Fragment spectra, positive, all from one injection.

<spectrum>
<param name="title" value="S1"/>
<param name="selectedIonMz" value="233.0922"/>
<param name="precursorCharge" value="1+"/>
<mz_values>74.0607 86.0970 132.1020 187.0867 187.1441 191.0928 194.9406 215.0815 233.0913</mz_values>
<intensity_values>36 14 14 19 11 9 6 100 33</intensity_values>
<annotation>"C3H8NO+" "" "" "C11H11N2O+ (CH2O2 lost)" "" "" "" "C12H11N2O2+ (H2O lost)" "C12H13N2O3+ (precursor)"</annotation>
</spectrum>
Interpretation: C12H13N2O3+; most likely C12H12N2O3 as [M+H]+. No structure assigned. Estimated probability 0.90. Eluted at 173 s.

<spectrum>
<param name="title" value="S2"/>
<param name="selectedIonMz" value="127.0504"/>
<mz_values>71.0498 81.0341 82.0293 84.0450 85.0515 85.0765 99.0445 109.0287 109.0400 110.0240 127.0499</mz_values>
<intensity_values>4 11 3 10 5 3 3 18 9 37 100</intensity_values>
<annotation>"C4H7O+ (CN2O lost)" "" "C4H4NO+ (CH3NO lost)" "C4H6NO+ (HNCO lost)" "" "" "" "" "C5H5N2O+ (H2O lost)" "C5H4NO2+ (NH3 lost)" "C5H7N2O2+ (precursor)"</annotation>
</spectrum>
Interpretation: [M+H]+ of C5H6N2O2, probably Thymine, Cc1cnc(O)nc1O. Class: Diazines. Estimated probability 0.86. Eluted at 177 s.
Candidates for C5H6N2O2 [M+H]+, with the chance of each: 86% Thymine, Cc1cnc(O)nc1O | 14% none of these

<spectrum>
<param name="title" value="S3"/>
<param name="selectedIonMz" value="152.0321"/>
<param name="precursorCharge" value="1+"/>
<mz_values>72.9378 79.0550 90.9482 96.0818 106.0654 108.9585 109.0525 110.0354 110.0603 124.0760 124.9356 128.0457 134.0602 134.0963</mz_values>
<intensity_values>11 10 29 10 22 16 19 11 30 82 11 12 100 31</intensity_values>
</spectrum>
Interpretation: Ion formula C7H6NO3+; adduct and structure open. Eluted at 178 s.

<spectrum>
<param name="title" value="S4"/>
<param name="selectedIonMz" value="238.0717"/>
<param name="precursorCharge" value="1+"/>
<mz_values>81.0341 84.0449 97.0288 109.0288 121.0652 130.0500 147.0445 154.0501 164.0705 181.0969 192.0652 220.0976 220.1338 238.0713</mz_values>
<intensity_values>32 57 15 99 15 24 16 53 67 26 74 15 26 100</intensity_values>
<annotation>"C5H5O+" "C4H6NO+" "C5H5O2+" "C6H5O2+" "C8H9O+" "C5H8NO3+" "C9H7O2+ (C2H5NO3 lost)" "C7H8NO3+ (C4H4O2 lost)" "C9H10NO2+ (C2H2O3 lost)" "" "C10H10NO3+ (CH2O2 lost)" "" "" "C11H12NO5+ (precursor)"</annotation>
</spectrum>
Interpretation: C11H12NO5+; most likely C11H11NO5 as [M+H]+. No structure assigned. Class: Carboxylic acids and derivatives. Estimated probability 0.77. Eluted at 180 s.
Candidates for C11H11NO5 [M+H]+, with the chance of each: 38% O=C(CN1C(=O)CCC1C(=O)O)c1ccco1 | 62% none of these

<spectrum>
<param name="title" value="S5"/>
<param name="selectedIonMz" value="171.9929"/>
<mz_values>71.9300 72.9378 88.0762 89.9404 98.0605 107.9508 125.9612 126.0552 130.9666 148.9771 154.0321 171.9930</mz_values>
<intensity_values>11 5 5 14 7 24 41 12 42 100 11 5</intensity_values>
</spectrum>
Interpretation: Reads as inorganic or metal-containing ion. Estimated probability 0.80. Eluted at 183 s.

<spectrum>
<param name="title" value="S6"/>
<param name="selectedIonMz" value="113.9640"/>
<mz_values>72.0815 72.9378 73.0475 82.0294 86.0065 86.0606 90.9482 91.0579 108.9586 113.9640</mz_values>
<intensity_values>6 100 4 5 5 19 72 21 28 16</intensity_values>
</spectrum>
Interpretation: Reads as iron adduct ion (FeC2H4NO+). Estimated probability 0.97. Eluted at 186 s.

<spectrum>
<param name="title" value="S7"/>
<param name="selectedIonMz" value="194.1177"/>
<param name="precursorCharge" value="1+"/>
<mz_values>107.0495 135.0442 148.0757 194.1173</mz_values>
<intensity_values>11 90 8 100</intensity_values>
<annotation>"C7H7O+ (C4H9NO lost)" "C8H7O2+ (C3H9N lost)" "C9H10NO+ (C2H6O lost)" "C11H16NO2+ (precursor)"</annotation>
</spectrum>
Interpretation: [M]+ of C11H16NO2; a weak lead is (4-carboxyphenyl)methyl-trimethylazanium, C[N+](C)(C)Cc1ccc(C(=O)O)cc1 or something close to it. Estimated probability 0.51. Eluted at 188 s.
Candidates for C11H16NO2 [M]+, with the chance of each: 33% (4-carboxyphenyl)methyl-trimethylazanium, C[N+](C)(C)Cc1ccc(C(=O)O)cc1 | 6% (3-carboxyphenyl)methyl-trimethylazanium, C[N+](C)(C)Cc1cccc(C(=O)O)c1 | 61% none of these

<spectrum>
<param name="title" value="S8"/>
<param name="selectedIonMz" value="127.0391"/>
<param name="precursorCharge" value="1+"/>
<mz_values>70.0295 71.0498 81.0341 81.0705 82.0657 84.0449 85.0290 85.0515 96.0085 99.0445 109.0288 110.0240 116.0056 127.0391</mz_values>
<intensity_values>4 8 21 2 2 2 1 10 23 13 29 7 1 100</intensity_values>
<annotation>"" "C4H7O+ (C2O2 lost)" "C5H5O+ (CH2O2 lost)" "" "" "" "C4H5O2+ (C2H2O lost)" "" "" "C5H7O2+ (CO lost)" "C6H5O2+ (H2O lost)" "" "" "C6H7O3+ (precursor)"</annotation>
</spectrum>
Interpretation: Tentative composition C6H7O3+. Possibly formed in the source. Estimated probability 0.81. Eluted at 191 s.

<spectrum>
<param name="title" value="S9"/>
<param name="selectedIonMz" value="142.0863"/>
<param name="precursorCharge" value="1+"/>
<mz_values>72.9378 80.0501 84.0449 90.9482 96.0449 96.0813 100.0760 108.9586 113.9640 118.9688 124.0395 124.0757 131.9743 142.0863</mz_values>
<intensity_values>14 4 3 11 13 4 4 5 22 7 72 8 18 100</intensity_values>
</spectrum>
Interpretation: Tentative composition C7H12NO2+. Eluted at 192 s.

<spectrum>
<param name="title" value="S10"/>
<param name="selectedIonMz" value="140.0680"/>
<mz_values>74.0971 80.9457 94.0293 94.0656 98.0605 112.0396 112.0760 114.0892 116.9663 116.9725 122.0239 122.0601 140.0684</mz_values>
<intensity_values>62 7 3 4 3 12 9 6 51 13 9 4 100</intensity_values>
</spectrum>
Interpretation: Small ions: 98.0605 C5H8NO+. Eluted at 193 s.

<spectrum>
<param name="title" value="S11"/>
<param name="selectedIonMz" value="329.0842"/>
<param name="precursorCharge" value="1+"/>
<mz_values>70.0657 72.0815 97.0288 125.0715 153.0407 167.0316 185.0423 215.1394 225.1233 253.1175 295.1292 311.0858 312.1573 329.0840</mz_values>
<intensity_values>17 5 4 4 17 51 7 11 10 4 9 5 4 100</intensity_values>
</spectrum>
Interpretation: Neutral losses: C6H10O5 to 167.0316. Small ions: 125.0715 C6H9N2O+, 97.0288 C5H5O2+, 70.0657 C4H8N+. Eluted at 193 s.

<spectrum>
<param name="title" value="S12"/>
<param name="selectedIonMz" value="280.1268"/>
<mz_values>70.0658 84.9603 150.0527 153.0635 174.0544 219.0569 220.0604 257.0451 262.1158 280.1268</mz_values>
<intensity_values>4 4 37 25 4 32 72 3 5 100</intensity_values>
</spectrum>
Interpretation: Tentative composition C11H19N3NaO4+. This ion alone may not settle the call. Eluted at 198 s.

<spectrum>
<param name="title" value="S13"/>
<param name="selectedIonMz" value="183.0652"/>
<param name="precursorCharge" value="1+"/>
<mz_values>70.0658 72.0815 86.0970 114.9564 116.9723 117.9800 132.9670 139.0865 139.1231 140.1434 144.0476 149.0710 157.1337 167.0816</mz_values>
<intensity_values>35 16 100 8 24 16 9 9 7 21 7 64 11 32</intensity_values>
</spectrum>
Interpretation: Unknown. Eluted at 198 s.

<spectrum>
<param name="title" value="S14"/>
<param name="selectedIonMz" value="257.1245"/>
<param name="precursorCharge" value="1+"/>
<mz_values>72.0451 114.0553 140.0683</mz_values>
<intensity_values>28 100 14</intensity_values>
<annotation>"C3H6NO+" "C5H8NO2+" ""</annotation>
</spectrum>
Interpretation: Tentative composition C10H17N4O4+. Estimated probability 0.85. Eluted at 199 s.

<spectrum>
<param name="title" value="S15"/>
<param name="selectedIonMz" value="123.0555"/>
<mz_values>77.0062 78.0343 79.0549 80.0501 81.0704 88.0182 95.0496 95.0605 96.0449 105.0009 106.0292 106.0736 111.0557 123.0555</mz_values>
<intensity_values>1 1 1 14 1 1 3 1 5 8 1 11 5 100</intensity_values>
<annotation>"" "C5H4N+ (CH3NO lost)" "" "C5H6N+ (HNCO lost)" "" "" "" "C5H7N2+ (CO lost)" "C5H6NO+ (HCN lost)" "" "C6H4NO+ (NH3 lost)" "" "" "C6H7N2O+ (precursor)"</annotation>
</spectrum>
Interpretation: Tentatively Nicotinamide, NC(=O)c1cccnc1 (C6H6N2O, [M+H]+). The call may need more than this one scan. Estimated probability 0.63. Eluted at 206 s.
Candidates for C6H6N2O [M+H]+, with the chance of each: 63% Nicotinamide, NC(=O)c1cccnc1 | 37% none of these

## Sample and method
Acquired on: Q Exactive
Run details: medium: modified maltose-yeast extract-malt extract agar; run type: medium control
Title: Metabolomics of plant pathogen Streptomyces sp. 11-1-2
